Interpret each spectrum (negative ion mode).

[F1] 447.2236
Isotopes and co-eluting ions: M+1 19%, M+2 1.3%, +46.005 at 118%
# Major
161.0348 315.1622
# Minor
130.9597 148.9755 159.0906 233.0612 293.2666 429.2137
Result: Best ion formula, uncertain: C21H35O10-. Another ion of the same compound would help confirm this. Retention 52.4 min. Energy setting: 35.

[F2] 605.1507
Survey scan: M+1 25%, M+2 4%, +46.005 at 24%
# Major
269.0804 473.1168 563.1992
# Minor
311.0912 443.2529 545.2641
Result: Best ion formula, uncertain: C28H29O15-. Retention 52.4 min. Energy setting: 35.

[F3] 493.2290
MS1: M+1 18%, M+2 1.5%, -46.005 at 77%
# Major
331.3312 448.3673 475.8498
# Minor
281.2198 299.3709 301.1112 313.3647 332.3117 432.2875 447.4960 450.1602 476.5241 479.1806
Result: Best ion formula, uncertain: C22H37O12-. This scan alone may not settle the call. Much of the strong signal is not assigned to this ion. Retention 51.9 min. Energy setting: 35.

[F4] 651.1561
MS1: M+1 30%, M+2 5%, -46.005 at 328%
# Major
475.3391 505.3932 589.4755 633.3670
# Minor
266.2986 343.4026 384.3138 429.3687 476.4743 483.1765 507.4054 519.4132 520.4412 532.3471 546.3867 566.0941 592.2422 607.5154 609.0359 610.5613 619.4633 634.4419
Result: Best ion formula, uncertain: C29H31O17-. Much of the strong signal is not assigned to this ion. Retention 52.2 min. Energy setting: 35.

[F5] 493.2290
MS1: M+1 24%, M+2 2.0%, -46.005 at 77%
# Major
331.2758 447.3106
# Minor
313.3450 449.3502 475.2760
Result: Best ion formula, uncertain: C22H37O12-. This scan alone may not settle the call. Much of the strong signal is not assigned to this ion. Retention 52.5 min. Energy setting: 35.

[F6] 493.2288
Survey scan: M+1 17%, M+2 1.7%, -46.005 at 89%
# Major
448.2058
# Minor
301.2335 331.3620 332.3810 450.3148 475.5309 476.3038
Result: Best ion formula, uncertain: C22H37O12-. This scan alone may not settle the call. Much of the strong signal is not assigned to this ion. Retention 51.9 min. Energy setting: 35.

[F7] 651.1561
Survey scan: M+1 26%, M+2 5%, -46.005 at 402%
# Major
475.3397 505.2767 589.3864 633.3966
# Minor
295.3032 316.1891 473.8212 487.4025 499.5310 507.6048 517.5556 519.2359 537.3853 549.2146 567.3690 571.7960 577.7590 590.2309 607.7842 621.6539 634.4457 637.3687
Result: Best ion formula, uncertain: C29H31O17-. This scan alone may not settle the call. Much of the strong signal is not assigned to this ion. Retention 52.1 min. Energy setting: 35.

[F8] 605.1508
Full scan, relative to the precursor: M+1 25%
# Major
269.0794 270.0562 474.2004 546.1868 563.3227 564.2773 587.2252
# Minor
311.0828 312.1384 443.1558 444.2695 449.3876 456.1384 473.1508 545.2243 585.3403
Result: Best ion formula, uncertain: C28H29O15-. This scan alone may not settle the call. Much of the strong signal is not assigned to this ion. Retention 52.0 min. Energy setting: 35.

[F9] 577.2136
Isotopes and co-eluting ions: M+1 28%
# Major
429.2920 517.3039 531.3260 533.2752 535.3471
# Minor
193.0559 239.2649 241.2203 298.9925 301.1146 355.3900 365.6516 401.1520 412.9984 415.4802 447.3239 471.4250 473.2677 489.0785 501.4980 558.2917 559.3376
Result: Best ion formula, uncertain: C25H37O15-. Much of the strong signal is not assigned to this ion. Retention 52.3 min. Energy setting: 35.

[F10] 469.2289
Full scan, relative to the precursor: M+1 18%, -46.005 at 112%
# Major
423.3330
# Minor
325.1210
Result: Ion formula C20H37O12-; adduct and structure open. Another ion of the same compound would help confirm this. Much of the strong signal is not assigned to this ion. Retention 52.2 min. Energy setting: 35.

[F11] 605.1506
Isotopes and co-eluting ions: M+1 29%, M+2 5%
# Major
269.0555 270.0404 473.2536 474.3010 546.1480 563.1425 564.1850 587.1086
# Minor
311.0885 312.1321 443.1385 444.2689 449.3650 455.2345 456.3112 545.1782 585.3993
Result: Best ion formula, uncertain: C28H29O15-. This scan alone may not settle the call. Much of the strong signal is not assigned to this ion. Retention 51.9 min. Energy setting: 35.

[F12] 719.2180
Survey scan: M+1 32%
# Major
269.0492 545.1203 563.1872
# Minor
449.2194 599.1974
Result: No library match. Ranked ion formulas (unconfirmed): C28H40N4O16P-, score 0.13. Retention 52.4 min. Energy setting: 35.

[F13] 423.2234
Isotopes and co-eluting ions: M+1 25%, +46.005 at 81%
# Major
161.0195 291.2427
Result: Ion formula C19H35O10-; adduct and structure open. This scan alone may not settle the call. Much of the strong signal is not assigned to this ion. Retention 52.2 min. Energy setting: 35.

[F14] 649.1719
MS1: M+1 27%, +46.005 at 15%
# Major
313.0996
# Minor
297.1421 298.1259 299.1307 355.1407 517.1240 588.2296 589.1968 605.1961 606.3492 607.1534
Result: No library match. Ranked ion formulas (unconfirmed): C36H27F2N4O4S-, score 0.10. Retention 52.5 min. Energy setting: 35.

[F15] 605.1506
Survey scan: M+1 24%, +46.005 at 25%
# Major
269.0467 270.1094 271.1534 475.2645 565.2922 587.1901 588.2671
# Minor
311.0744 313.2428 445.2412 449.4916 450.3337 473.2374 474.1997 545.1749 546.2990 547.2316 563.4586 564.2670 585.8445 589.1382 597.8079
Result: Best ion formula, uncertain: C28H29O15-. Retention 52.3 min. Energy setting: 35.

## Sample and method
Listed for the study as a whole: Petroselinum crispum, blank sample
Instrument: LTQ-FT (Thermo Fisher Scientific)
Sample metadata: organism: Petroselinum crispum; tissue: shoot; treatment: greenhouse grown; cultivar: Paramount
Study: LC-MS analysis of parsley
Accession: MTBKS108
